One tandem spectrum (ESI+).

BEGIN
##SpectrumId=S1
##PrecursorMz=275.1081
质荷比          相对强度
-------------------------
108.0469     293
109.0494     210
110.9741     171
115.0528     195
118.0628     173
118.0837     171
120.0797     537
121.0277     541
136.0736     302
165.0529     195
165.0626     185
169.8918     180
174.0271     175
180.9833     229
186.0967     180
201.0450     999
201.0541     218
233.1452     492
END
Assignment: No formula scored well. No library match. It comes off at 103 s. CE 15.

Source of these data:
Mass spectrometer: Waters SYNAPT G2-S
